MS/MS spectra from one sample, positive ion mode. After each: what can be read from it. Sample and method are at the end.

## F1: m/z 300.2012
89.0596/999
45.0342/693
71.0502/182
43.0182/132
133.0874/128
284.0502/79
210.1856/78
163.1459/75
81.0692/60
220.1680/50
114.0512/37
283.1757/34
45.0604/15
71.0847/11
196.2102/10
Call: [M+NH4]+ of C12H26O7, probably Hexaethylene glycol, OCCOCCOCCOCCOCCOCCO.
Possible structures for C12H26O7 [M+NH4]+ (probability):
  Hexaethylene glycol, OCCOCCOCCOCCOCCOCCO 0.88
  none of these 0.12
Fragment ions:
  89.0596 C4H9O2+ from *CCOCCO
  81.0692 C6H9+
  45.0342 C2H5O+
  43.0182 C2H3O+

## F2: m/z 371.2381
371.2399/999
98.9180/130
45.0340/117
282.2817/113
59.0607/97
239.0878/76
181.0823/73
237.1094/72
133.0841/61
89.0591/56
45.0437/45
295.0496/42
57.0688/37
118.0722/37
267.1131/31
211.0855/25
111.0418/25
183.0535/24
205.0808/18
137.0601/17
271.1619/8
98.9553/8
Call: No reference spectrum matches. No confident formula. Small ions: 89.0591 C4H9O2+, 59.0607 C2H7N2+, 57.0688 C4H9+, 45.0340 C2H5O+. Possible markers: 89.0591 (polyethylene glycol unit).

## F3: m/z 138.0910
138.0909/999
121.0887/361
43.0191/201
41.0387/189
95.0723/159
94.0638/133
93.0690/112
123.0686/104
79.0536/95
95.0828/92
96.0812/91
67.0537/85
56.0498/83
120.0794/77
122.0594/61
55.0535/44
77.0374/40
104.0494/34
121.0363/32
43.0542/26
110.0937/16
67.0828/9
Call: C8H12NO+; most likely C8H11NO as [M+H]+. No structure assigned.
Possible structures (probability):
  2,4,6-Trimethylpyridine 1-oxide, Cc1cc(C)[n+]([O-])c(C)c1 as [M+H]+ 0.25
  1-hydroxy-2,4,5-trimethylpyridin-1-ium, Cc1cc(C)[n+](O)cc1C as [M]+ 0.13
  1-hydroxy-2,3,6-trimethylpyridin-1-ium, Cc1ccc(C)[n+](O)c1C as [M]+ 0.09
  1-hydroxy-2,3,4-trimethylpyridin-1-ium, Cc1cc[n+](O)c(C)c1C as [M]+ 0.07
  2,3,5-trimethyl-1-oxidopyridin-1-ium, Cc1cc(C)c(C)[n+]([O-])c1 as [M+H]+ 0.04
  none of these 0.42
Fragment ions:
  138.0909 C8H12NO+ precursor
  123.0686 C7H9NO+•
  122.0594 C7H8NO+
  121.0887 C8H11N+•
  104.0494 C7H6N+
  96.0812 C6H10N+
  93.0690 C7H9+
  79.0536 C6H7+
  77.0374 C6H5+
  67.0537 C5H7+
  56.0498 C3H6N+
  55.0535 C4H7+
  43.0542 C3H7+
  41.0387 C3H5+

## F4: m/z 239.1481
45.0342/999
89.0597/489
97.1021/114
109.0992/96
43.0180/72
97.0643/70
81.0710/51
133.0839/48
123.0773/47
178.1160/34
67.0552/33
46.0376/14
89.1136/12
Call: [M+H]+ of C10H22O6; best candidate, uncertain: pentaethylene glycol, OCCOCCOCCOCCOCCO. Class: Organooxygen compounds.
Possible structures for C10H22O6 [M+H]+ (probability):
  pentaethylene glycol, OCCOCCOCCOCCOCCO 0.64
  none of these 0.36
Fragment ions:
  97.0643 C6H9O+
  89.0597 C4H9O2+
  45.0342 C2H5O+
  43.0180 C2H3O+

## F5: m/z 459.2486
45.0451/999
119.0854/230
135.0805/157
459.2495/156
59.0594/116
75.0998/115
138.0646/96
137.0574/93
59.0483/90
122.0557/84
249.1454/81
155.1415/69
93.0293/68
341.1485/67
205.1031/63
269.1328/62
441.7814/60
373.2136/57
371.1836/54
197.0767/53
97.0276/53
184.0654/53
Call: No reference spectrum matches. No confident formula. Small ions: 119.0854 C9H11+, 59.0594 C2H7N2+, 59.0483 C3H7O+.

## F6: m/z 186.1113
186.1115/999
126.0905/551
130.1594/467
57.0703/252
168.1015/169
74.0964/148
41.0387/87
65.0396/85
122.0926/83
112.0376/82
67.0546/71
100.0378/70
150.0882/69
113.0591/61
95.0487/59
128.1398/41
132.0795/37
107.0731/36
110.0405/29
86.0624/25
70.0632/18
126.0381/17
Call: C9H16NO3+; most likely C9H15NO3 as [M+H]+. No structure assigned.
Possible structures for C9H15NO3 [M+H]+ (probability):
  Ecgonine, CN1C2CCC1C(C(=O)O)C(O)C2 0.11
  none of these 0.89
Fragment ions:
  186.1115 C9H16NO3+ precursor
  168.1015 C9H14NO2+
  132.0795 C9H10N+
  126.0905 C7H12NO+
  113.0591 C6H9O2+
  95.0487 C6H7O+
  74.0964 C4H12N+
  67.0546 C5H7+
  65.0396 C5H5+
  57.0703 C4H9+
  41.0387 C3H5+

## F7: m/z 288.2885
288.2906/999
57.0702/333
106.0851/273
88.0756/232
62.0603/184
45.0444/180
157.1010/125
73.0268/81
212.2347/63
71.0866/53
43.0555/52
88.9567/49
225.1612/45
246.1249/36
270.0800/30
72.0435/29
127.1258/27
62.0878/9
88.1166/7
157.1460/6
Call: C17H38NO2+; most likely C17H37NO2 as [M+H]+. No structure assigned.
Possible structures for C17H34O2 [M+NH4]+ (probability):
  Methyl hexadecanoate, CCCCCCCCCCCCCCCC(=O)OC 0.19
  FA 17:0, CCCCCCCCCCCCCCCCC(=O)O 0.09
  none of these 0.72
Fragment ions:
  288.2906 C17H38NO2+ precursor
  106.0851 C4H12NO2+
  88.0756 C4H10NO+
  72.0435 C3H6NO+
  62.0603 C2H8NO+
  57.0702 C4H9+

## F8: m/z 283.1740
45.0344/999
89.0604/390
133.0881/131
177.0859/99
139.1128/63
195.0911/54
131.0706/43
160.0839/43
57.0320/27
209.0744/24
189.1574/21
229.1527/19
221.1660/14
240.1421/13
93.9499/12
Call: [M+H]+ of C12H26O7; best candidate, uncertain: Hexaethylene glycol, OCCOCCOCCOCCOCCOCCO. This ion alone may not settle the call.
Fragment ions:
  131.0706 C6H11O3+
  89.0604 C4H9O2+
  45.0344 C2H5O+

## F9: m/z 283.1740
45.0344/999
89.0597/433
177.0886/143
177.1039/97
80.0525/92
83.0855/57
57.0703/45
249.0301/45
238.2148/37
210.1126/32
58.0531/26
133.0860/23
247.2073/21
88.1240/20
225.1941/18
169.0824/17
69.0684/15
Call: [M+H]+ of C12H26O7; best candidate, uncertain: Hexaethylene glycol, OCCOCCOCCOCCOCCOCCO. The call may need more than this one scan.
Possible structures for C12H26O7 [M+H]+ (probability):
  Hexaethylene glycol, OCCOCCOCCOCCOCCOCCO 0.51
  none of these 0.49
Fragment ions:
  89.0597 C4H9O2+
  83.0855 C6H11+
  57.0703 C4H9+
  45.0344 C2H5O+

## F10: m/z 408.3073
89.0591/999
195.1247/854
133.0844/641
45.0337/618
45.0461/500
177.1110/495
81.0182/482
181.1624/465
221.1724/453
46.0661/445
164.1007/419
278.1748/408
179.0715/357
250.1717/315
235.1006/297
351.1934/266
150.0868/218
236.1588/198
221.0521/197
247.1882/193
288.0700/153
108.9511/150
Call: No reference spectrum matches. No confident formula. Small ions: 89.0591 C4H9O2+, 46.0661 C2H8N+, 45.0337 C2H5O+. Possible markers: 89.0591 (polyethylene glycol unit).

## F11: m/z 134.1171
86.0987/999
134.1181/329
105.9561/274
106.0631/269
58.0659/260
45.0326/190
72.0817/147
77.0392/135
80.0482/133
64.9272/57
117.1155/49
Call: Ion formula probably C6H16NO2+. The call may need more than this one scan. Much of the strong signal is not assigned to this ion.

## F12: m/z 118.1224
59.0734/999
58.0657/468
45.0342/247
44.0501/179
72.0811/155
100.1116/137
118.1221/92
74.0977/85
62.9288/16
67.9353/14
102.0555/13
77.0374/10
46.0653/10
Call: [M+H]+ of C6H15NO, probably N,N-Diethylethanolamine, CCN(CC)CCO. Class: Organonitrogen compounds.
Possible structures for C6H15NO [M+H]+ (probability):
  N,N-Diethylethanolamine, CCN(CC)CCO 0.80
  none of these 0.20
Fragment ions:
  118.1221 C6H16NO+ precursor
  100.1116 C6H14N+
  72.0811 C4H10N+
  58.0657 C3H8N+
  45.0342 C2H5O+
  44.0501 C2H6N+

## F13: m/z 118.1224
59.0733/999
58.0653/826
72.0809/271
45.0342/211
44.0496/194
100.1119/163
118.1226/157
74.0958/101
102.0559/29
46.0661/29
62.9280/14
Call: [M+H]+ of C6H15NO, probably N,N-Diethylethanolamine, CCN(CC)CCO. Class: Organonitrogen compounds.
Possible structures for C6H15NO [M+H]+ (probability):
  N,N-Diethylethanolamine, CCN(CC)CCO 0.80
  none of these 0.20
Fragment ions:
  118.1226 C6H16NO+ precursor
  100.1119 C6H14N+
  74.0958 C4H12N+
  72.0809 C4H10N+
  58.0653 C3H8N+
  45.0342 C2H5O+
  44.0496 C2H6N+

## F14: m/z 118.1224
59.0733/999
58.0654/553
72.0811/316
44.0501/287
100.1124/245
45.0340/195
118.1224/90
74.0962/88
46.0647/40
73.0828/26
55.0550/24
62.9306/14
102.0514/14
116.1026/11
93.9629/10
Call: [M+H]+ of C6H15NO, probably N,N-Diethylethanolamine, CCN(CC)CCO. Class: Organonitrogen compounds.
Possible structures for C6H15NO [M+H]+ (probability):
  N,N-Diethylethanolamine, CCN(CC)CCO 0.80
  none of these 0.20
Fragment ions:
  118.1224 C6H16NO+ precursor
  100.1124 C6H14N+
  74.0962 C4H12N+
  72.0811 C4H10N+
  58.0654 C3H8N+
  46.0647 C2H8N+
  45.0340 C2H5O+
  44.0501 C2H6N+

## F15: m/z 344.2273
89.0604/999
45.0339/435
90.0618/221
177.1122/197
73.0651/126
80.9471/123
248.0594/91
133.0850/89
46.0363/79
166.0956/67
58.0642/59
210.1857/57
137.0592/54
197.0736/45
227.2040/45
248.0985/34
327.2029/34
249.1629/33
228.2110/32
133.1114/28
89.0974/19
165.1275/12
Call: [M+NH4]+ of C14H30O8, probably heptaethylene glycol, OCCOCCOCCOCCOCCOCCOCCO. Class: Organooxygen compounds.
Possible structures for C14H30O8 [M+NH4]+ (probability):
  heptaethylene glycol, OCCOCCOCCOCCOCCOCCOCCO 0.84
  none of these 0.16
Fragment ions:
  210.1857 C13H24NO+
  177.1122 C8H17O4+ from *CCOCCOCCOCCO
  137.0592 C8H9O2+
  133.0850 C6H13O3+ from *CCOCCOCCO
  89.0604 C4H9O2+ from *CCOCCO
  73.0651 C4H9O+
  45.0339 C2H5O+

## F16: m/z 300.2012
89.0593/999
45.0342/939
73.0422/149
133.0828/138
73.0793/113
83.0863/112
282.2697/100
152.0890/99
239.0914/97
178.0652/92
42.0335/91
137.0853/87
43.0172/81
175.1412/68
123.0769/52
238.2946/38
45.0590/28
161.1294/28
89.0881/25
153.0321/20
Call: [M+NH4]+ of C12H26O7, probably Hexaethylene glycol, OCCOCCOCCOCCOCCOCCO.
Possible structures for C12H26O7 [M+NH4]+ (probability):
  Hexaethylene glycol, OCCOCCOCCOCCOCCOCCO 0.86
  none of these 0.14
Fragment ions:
  89.0593 C4H9O2+ from *CCOCCO
  83.0863 C6H11+
  45.0342 C2H5O+
  43.0172 C2H3O+

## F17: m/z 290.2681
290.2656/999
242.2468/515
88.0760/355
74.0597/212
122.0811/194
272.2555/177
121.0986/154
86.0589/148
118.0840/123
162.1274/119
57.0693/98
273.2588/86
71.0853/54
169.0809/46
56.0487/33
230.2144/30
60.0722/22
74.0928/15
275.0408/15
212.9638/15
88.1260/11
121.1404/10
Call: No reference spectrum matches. Tentative formulas, best first: C16H36NO3+ (54% of fragment height). The first would be C16H35NO3 as [M+H]+. Under C16H36NO3+: peaks explained: 242.2468 C15H32NO+, 122.0811 C4H12NO3+, 88.0760 C4H10NO+, 86.0589 C4H8NO+, 74.0597 C3H8NO+, 71.0853 C5H11+, 57.0693 C4H9+, 56.0487 C3H6N+.

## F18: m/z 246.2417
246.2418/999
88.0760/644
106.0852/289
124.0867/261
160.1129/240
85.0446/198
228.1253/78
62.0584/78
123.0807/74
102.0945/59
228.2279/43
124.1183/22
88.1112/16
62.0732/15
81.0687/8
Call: The ion is C14H32NO2+.
Possible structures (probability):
  Myristic acid, CCCCCCCCCCCCCC(=O)O as [M+NH4]+ 0.30
  2-[decyl(2-hydroxyethyl)amino]ethanol, CCCCCCCCCCN(CCO)CCO as [M+H]+ 0.08
  none of these 0.62
Fragment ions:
  246.2418 C14H32NO2+ precursor
  106.0852 C4H12NO2+
  88.0760 C4H10NO+

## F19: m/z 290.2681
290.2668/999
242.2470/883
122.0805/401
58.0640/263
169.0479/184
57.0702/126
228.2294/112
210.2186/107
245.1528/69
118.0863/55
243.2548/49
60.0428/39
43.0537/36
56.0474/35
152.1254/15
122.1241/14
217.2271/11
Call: C16H36NO3+; most likely C16H35NO3 as [M+H]+. No structure assigned.
Fragment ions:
  290.2668 C16H36NO3+ precursor
  242.2470 C15H32NO+
  122.0805 C4H12NO3+
  118.0863 C5H12NO2+
  58.0640 C3H8N+
  57.0702 C4H9+
  43.0537 C3H7+

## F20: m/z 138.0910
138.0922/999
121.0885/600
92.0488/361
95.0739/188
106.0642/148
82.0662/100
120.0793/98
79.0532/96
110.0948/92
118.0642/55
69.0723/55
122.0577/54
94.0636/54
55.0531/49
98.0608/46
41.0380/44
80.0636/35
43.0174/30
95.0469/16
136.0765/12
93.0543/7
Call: The ion is C8H12NO+. Class: Pyridines and derivatives. This scan alone may not settle the call.
Possible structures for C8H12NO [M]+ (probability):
  1-hydroxy-2,4,6-trimethylpyridin-1-ium, Cc1cc(C)[n+](O)c(C)c1 0.14
  1-hydroxy-2,3,4-trimethylpyridin-1-ium, Cc1cc[n+](O)c(C)c1C 0.09
  1-hydroxy-2,4,5-trimethylpyridin-1-ium, Cc1cc(C)[n+](O)cc1C 0.09
  1-hydroxy-2,3,6-trimethylpyridin-1-ium, Cc1ccc(C)[n+](O)c1C 0.07
  none of these 0.61
Fragment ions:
  138.0922 C8H12NO+ precursor
  121.0885 C8H11N+•
  106.0642 C7H8N+
  98.0608 C5H8NO+
  92.0488 C6H6N+
  79.0532 C6H7+
  55.0531 C4H7+
  43.0174 C2H3O+
  41.0380 C3H5+

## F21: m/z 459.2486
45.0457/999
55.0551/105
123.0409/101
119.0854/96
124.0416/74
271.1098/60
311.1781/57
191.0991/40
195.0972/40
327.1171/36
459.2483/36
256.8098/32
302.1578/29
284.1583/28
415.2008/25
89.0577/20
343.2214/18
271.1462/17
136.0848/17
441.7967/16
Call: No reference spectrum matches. No confident formula. Small ions: 119.0854 C9H11+, 55.0551 C4H7+.

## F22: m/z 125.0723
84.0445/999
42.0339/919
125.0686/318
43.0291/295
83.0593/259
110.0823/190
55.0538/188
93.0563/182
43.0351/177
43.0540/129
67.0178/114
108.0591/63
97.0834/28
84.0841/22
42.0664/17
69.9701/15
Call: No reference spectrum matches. No confident formula. Small ions: 84.0445 C4H6NO+, 55.0538 C4H7+, 43.0540 C3H7+, 42.0339 C2H4N+. Possible markers: 84.0445 (glutamate or glutamine fragment).

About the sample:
Sample origin: Homo sapiens
Instrument: 6545 Q-TOF LC/MS
Data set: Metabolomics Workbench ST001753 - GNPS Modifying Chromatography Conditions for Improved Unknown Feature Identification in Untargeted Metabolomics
Keywords: GNPS
Accession: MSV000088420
